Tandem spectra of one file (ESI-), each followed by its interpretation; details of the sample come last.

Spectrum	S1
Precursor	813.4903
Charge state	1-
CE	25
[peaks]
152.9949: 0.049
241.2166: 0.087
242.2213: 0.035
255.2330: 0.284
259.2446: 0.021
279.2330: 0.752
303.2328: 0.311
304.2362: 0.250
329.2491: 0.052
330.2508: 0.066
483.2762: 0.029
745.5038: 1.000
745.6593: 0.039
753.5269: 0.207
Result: Ion formula probably C41H75NaO12P-. Elutes at 8.0 min.
Fragment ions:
  241.2166 C15H29O2-
  255.2330 C16H31O2-
  279.2330 C18H31O2-
  303.2328 C20H31O2-
  329.2491 C22H33O2-
  745.5038 C40H74O10P-

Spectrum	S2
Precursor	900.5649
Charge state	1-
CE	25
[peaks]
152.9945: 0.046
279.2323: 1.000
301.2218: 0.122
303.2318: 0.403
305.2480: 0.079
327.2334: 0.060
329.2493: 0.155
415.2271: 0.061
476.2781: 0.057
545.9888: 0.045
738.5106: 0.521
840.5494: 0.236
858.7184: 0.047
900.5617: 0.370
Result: Ion formula probably C47H83NO13P-. Estimated probability 0.81. Elutes at 8.0 min.
Fragment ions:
  279.2323 C18H31O2-
  303.2318 C20H31O2-
  305.2480 C20H33O2-
  327.2334 C22H31O2-
  329.2493 C22H33O2-
  415.2271 C28H31O3-
  476.2781 C23H43NO7P-
  900.5617 C47H83NO13P- precursor

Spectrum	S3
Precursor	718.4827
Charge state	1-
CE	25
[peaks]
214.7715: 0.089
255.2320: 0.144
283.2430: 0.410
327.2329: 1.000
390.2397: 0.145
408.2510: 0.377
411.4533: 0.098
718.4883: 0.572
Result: No confident formula. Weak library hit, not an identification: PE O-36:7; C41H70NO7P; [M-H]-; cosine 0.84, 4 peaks. Elutes at 8.0 min.

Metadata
Source: Mus musculus
Acquired on: Thermo Q Exactive Plus Orbitrap
Material: liver
Treatment: 24 h fasting then N-acetylcysteine
Method: negative mode, reversed phase C18
Genotype: wild type
Time: 3 h NAC
This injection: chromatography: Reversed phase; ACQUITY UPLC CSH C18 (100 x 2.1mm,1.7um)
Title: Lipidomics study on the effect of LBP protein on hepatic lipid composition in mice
